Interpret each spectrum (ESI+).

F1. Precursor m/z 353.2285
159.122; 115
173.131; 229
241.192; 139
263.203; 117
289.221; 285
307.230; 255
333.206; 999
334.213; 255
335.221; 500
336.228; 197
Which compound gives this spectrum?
Composition C20H33O5+; not identified further. A better scan would help confirm this. Retention 278 s.

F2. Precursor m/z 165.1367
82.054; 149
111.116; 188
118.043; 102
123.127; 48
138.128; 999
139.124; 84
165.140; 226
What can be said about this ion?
Ion formula probably C10H17N2+. A better scan would help confirm this. Retention 260 s.
Peak formulas, by exact mass: 111.116 C8H15+ (loss of C2H2N2) | 138.128 C9H16N+ (loss of HCN) | 139.124 C8H15N2+ (loss of C2H2) | 165.140 C10H17N2+ (precursor)

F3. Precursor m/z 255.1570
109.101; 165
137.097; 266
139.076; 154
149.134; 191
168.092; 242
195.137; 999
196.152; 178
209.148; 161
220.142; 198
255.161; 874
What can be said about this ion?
Ion C14H23O4+, likely [M+H]+ of C14H22O4; structure open. A better scan would help confirm this. Retention 272 s.
Peak formulas, by exact mass: 109.101 C8H13+ | 137.097 C9H13O+ | 139.076 C8H11O2+ | 195.137 C12H19O2+ (loss of C2H4O2) | 255.161 C14H23O4+ (precursor)

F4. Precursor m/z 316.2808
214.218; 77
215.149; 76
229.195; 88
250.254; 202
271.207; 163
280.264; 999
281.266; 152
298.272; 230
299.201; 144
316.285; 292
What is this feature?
Ion formula probably C18H38NO3+. A better scan would help confirm this. Retention 305 s.
Candidates for C18H34O3 [M+NH4]+, with the chance of each: FA 18:1+1O, CCCCCCCCC1OC1CCCCCCCC(=O)O: 0.19 | not listed: 0.81
Peak formulas, by exact mass: 214.218 C13H28NO+ | 250.254 C17H32N+ (loss of CH6O3) | 280.264 C18H34NO+ (loss of 2 H2O) | 298.272 C18H36NO2+ (loss of H2O) | 316.285 C18H38NO3+ (precursor)

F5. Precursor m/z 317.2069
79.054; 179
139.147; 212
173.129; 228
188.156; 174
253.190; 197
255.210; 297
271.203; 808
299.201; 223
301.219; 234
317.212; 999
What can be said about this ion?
Ion formula probably C20H29O3+. A better scan would help confirm this. Retention 293 s.

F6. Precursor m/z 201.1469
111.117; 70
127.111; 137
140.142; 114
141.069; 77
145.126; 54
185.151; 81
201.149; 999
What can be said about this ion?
Composition C11H21O3+; not identified further. A better scan would help confirm this. Retention 249 s.

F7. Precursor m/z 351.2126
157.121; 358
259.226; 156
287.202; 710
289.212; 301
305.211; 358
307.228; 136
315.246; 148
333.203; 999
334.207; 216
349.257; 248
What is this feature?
Ion C20H31O5+, likely [M+H]+ of C20H30O5; structure open. A better scan would help confirm this. Retention 279 s.
Peak formulas, by exact mass: 157.121 C9H17O2+ | 287.202 C19H27O2+ (loss of CH2O2 + H2O) | 305.211 C19H29O3+ (loss of CH2O2) | 307.228 C19H31O3+ (loss of CO2) | 333.203 C20H29O4+ (loss of H2O)

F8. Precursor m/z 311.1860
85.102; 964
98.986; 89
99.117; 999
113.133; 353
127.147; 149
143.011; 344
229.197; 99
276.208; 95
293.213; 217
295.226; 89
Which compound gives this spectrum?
Ranked ion formulas (unconfirmed): C17H27O5+ 0.73. Top candidate: [M+H]+ of C17H26O5. If C17H27O5+: fragment formulas: 127.147 C9H19+, 113.133 C8H17+, 99.117 C7H15+, 85.102 C6H13+. Retention 301 s.

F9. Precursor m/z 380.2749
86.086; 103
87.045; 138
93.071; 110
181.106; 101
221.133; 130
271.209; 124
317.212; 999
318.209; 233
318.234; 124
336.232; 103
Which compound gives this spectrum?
Ion formula probably C22H38NO4+. A better scan would help confirm this. Retention 305 s.
Peak formulas, by exact mass: 87.045 C4H7O2+ | 93.071 C7H9+ | 317.212 C20H29O3+ (loss of C2H9NO) | 318.209 C19H28NO3+ (loss of C3H10O)

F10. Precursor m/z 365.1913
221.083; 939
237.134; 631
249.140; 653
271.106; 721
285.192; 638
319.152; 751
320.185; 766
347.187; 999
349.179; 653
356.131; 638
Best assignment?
Ion formula probably C20H29O6+. A better scan would help confirm this. Some main peaks are unassigned, so the spectrum may be mixed. Retention 247 s.

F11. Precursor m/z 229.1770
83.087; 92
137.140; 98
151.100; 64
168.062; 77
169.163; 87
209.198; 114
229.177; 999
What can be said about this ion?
Ion formula probably C13H25O3+. A better scan would help confirm this. Retention 306 s.

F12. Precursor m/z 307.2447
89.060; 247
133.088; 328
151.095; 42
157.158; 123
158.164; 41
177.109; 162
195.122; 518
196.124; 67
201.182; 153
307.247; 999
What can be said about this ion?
Ion C16H35O5+, likely [M+H]+ of C16H34O5; structure open. Class: Organooxygen compounds. Retention 311 s.
Candidates for C16H34O5 [M+H]+, with the chance of each: CCCCCCCCOCCOCCOCCOCCO: 0.47 | not listed: 0.53
Peak formulas, by exact mass: 89.060 C4H9O2+ | 151.095 C6H15O4+ | 157.158 C10H21O+ | 195.122 C8H19O5+ | 201.182 C12H25O2+ | 307.247 C16H35O5+ (precursor)

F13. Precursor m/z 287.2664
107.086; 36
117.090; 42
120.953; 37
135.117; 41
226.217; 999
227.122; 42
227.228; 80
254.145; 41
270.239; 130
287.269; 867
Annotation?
Ion C16H35N2O2+, likely [M+H]+ of C16H34N2O2; structure open. A better scan would help confirm this. Retention 290 s.
Candidates for C16H34N2O2 [M+H]+, with the chance of each: N-[2-(2-hydroxyethylamino)ethyl]dodecanamide, CCCCCCCCCCCC(=O)NCCNCCO: 0.32 | not listed: 0.68
Peak formulas, by exact mass: 117.090 C6H13O2+ | 135.117 C10H15+ | 226.217 C14H28NO+ (loss of C2H7NO) | 287.269 C16H35N2O2+ (precursor)

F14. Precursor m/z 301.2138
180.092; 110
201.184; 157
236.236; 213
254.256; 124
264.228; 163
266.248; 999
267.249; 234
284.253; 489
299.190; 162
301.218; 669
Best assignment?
Ion formula probably C20H29O2+. A better scan would help confirm this. Some main peaks are unassigned, so the spectrum may be mixed. Retention 289 s.

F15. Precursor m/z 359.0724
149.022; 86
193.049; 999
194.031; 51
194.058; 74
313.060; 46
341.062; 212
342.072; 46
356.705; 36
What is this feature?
Ion formula probably C18H15O8+. Retention 249 s.
Peak formulas, by exact mass: 149.022 C8H5O3+ | 193.049 C10H9O4+ | 341.062 C18H13O7+ (loss of H2O)

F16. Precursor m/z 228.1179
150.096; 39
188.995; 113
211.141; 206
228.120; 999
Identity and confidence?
Ion formula probably C9H19NNaO4+. This ion alone may not settle the call. Retention 249 s.

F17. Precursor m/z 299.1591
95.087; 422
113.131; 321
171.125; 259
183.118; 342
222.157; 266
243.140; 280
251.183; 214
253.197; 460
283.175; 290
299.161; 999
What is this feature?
Ion formula probably C17H24NaO3+. This ion alone may not settle the call. Retention 258 s.

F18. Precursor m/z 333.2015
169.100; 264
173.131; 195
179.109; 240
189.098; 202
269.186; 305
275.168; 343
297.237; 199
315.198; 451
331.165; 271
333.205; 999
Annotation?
Composition C20H29O4+; not identified further. A better scan would help confirm this. Some main peaks are unassigned, so the spectrum may be mixed. Retention 259 s.

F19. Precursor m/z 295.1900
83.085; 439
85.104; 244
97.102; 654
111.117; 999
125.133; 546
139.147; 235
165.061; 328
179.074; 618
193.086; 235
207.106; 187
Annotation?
Ion formula probably C14H31O4S+. This ion alone may not settle the call. Retention 283 s.
Peak formulas, by exact mass: 83.085 C6H11+ | 97.102 C7H13+ | 111.117 C8H15+ | 125.133 C9H17+ | 139.147 C10H19+ | 179.074 C7H15O3S+ | 207.106 C9H19O3S+ (loss of C5H12O)

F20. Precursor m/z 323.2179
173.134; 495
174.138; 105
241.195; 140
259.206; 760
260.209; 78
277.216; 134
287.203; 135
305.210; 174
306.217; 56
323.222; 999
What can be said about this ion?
Ion C19H31O4+, likely [M+H]+ of C19H30O4; structure open. Retention 287 s.
Peak formulas, by exact mass: 173.134 C13H17+ | 241.195 C18H25+ (loss of CH6O4) | 259.206 C18H27O+ (loss of CH2O2 + H2O) | 277.216 C18H29O2+ (loss of CH2O2) | 287.203 C19H27O2+ (loss of 2 H2O) | 305.210 C19H29O3+ (loss of H2O) | 323.222 C19H31O4+ (precursor)

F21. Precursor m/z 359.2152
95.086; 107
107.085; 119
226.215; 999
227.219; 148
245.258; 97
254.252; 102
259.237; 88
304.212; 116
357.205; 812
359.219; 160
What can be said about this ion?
Ion formula probably C20H32NaO4+. A better scan would help confirm this. Retention 291 s.

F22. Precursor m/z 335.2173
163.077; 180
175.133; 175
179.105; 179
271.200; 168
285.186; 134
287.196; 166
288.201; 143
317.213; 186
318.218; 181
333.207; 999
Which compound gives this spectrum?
Composition C20H31O4+; not identified further. A better scan would help confirm this. Retention 278 s.

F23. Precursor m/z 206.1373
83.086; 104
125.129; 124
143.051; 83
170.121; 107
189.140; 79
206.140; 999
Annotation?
Composition C9H20NO4+; not identified further. A better scan would help confirm this. Retention 280 s.

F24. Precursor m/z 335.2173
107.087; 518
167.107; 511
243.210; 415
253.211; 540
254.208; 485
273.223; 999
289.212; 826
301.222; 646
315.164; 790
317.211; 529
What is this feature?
Composition C20H31O4+; not identified further. A better scan would help confirm this. Some main peaks are unassigned, so the spectrum may be mixed. Retention 306 s.

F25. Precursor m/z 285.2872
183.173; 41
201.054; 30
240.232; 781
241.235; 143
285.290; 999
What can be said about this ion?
[M+H]+ of C17H36N2O; a weak lead is N-[3-(Dimethylamino)propyl]dodecanamide, CCCCCCCCCCCC(=O)NCCCN(C)C or something close to it. A better scan would help confirm this. Retention 300 s.
Candidates for C17H36N2O [M+H]+, with the chance of each: N-[3-(Dimethylamino)propyl]dodecanamide, CCCCCCCCCCCC(=O)NCCCN(C)C: 0.36 | not listed: 0.64
Peak formulas, by exact mass: 183.173 C12H23O+ | 240.232 C15H30NO+ (loss of C2H7N) | 285.290 C17H37N2O+ (precursor)

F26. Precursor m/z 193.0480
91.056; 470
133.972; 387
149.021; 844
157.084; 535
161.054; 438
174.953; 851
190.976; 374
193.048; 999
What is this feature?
Ion formula probably C10H9O4+. A better scan would help confirm this. Some main peaks are unassigned, so the spectrum may be mixed. Retention 251 s.

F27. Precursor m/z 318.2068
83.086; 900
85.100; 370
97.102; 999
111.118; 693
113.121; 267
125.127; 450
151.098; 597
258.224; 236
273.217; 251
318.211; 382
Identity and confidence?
Ranked ion formulas (unconfirmed): C19H28NO3+ 0.74. Top candidate: [M+H]+ of C19H27NO3. If C19H28NO3+: peaks explained: 111.118 C8H15+, 97.102 C7H13+, 85.100 C6H13+, 83.086 C6H11+. Retention 309 s.

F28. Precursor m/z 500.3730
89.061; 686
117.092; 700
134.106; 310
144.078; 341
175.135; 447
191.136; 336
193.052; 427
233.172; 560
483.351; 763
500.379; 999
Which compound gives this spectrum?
Fragments with one fitting formula: 117.092 C6H13O2+, 89.061 C4H9O2+. Possible markers: 89.061 (polyethylene glycol unit). Retention 266 s.

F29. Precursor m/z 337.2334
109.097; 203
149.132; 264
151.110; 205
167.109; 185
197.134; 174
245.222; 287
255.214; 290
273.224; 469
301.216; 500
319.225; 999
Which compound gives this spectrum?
Composition C20H33O4+; not identified further. A better scan would help confirm this. Retention 313 s.
Peak formulas, by exact mass: 149.132 C11H17+ | 151.110 C10H15O+ | 301.216 C20H29O2+ (loss of 2 H2O) | 319.225 C20H31O3+ (loss of H2O)

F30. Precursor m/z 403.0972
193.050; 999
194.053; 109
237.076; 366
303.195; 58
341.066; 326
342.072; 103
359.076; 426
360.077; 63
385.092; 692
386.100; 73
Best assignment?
Ion C20H19O9+, likely [M+H]+ of C20H18O9; structure open. A better scan would help confirm this. Retention 250 s.
Candidates for C20H18O9 [M+H]+, with the chance of each: O=C(O)c1ccc(C(=O)OCCOC(=O)c2ccc(C(=O)OCCO)cc2)cc1: 0.45 | O=C(O)c1ccc(C(=O)OCCOCCOC(=O)c2ccc(C(=O)O)cc2)cc1: 0.03 | not listed: 0.52
Peak formulas, by exact mass: 193.050 C10H9O4+ | 237.076 C12H13O5+ | 341.066 C18H13O7+ (loss of C2H6O2) | 359.076 C18H15O8+ (loss of C2H4O) | 385.092 C20H17O8+ (loss of H2O)

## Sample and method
Source: Homo sapiens
MS platform: maXis
Preparation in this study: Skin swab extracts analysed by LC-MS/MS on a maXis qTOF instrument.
Run details: material: skin swab extract
Study: skin swabs
MassIVE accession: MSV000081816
